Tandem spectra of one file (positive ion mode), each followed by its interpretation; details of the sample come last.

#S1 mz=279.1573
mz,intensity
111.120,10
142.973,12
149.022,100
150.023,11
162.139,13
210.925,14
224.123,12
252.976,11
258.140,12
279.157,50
Formula candidates: C10H24N4O3P+ (49% of fragment height). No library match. RT = 592 s

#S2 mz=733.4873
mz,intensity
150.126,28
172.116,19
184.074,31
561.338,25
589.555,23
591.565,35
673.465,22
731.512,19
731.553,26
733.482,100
Losses from the precursor: C2H4O2 to 673.465. Formula: undetermined. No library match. RT = 831 s

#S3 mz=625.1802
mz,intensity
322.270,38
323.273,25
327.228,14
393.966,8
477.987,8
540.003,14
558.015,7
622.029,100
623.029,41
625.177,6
Ion formula C28H33O16+; adduct and structure open. Some main peaks are unassigned, so the spectrum may be mixed. RT = 646 s

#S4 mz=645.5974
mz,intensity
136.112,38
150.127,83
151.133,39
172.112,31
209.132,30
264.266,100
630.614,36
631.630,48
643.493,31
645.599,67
Low-mass fragments fit 136.112 C9H14N+. Formula: undetermined. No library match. RT = 869 s

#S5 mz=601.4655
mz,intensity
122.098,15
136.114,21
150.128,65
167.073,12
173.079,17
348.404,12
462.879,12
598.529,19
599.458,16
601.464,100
Low-mass fragments fit 150.128 C10H16N+, 136.114 C9H14N+, 122.098 C8H12N+. Formula: undetermined. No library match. RT = 806 s

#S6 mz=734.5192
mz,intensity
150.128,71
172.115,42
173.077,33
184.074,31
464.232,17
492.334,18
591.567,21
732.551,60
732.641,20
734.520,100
Low-mass fragments fit 150.128 C10H16N+. Formula: undetermined. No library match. RT = 844 s

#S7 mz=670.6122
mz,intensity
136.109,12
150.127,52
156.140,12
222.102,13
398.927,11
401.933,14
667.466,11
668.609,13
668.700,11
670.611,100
Low-mass fragments fit 156.140 C9H18NO+. Formula: undetermined. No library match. RT = 860 s

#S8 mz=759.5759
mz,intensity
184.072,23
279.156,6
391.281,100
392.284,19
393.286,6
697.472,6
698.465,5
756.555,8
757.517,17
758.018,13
Formula candidates: C44H80NaO8+ (62% of fragment height). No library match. RT = 798 s

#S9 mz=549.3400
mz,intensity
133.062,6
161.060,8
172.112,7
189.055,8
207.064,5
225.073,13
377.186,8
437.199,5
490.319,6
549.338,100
Formula: undetermined. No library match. RT = 775 s

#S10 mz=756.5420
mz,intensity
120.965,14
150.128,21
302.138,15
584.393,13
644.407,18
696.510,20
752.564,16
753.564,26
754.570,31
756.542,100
Losses from the precursor: C2H4O2 to 696.510. Low-mass fragments fit 150.128 C10H16N+. Formula: undetermined. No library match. RT = 871 s

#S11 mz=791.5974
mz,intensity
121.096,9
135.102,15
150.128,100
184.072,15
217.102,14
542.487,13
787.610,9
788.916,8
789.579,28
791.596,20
A weak lead: PC 34:2;O, C42H80NO9P, [M+NH4]+. RT = 869 s.
Fragment ions: m/z 791.596 precursor; m/z 217.102 C17H13+; m/z 184.072 C5H15NO4P+; m/z 150.128 C10H16N+; m/z 135.102 C6H15O3+; m/z 121.096 C4H13N2O2+

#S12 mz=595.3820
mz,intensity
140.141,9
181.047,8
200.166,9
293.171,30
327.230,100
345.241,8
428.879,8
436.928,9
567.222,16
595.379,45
[M+Na]+ of C31H56O9; best candidate, uncertain: CCCCCCCCCc1ccc(OCCOCCOCCOCCOCCOCCOCCOCCO)cc1. This ion alone may not settle the call. RT = 619 s.
Fragment ions: m/z 595.379 precursor; m/z 345.241 C20H34NaO3+

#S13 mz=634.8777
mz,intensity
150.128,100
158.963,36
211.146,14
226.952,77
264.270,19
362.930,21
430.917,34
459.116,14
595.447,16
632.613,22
Formula: undetermined. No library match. RT = 872 s

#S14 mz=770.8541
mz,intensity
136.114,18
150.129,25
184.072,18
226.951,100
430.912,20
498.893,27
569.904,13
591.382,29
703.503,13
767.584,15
Low-mass fragments fit 150.129 C10H16N+, 136.114 C9H14N+. Formula: undetermined. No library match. RT = 870 s

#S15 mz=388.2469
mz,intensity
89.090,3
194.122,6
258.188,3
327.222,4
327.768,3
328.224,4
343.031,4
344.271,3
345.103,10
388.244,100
Losses from the precursor: C2H4O2 to 328.224. Formula: undetermined. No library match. RT = 666 s

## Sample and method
Source given for the study: mixed oral bacterial isolates
MS platform: maXis
Preparation in this study: Biofilm ethyl acetate extraction, then acetonitrile/methanol; UHPLC Kinetex C18 with maXis qTOF, positive ESI, m/z 100-2000, data-dependent MS/MS.
Sample metadata: material: biofilm extract
Study: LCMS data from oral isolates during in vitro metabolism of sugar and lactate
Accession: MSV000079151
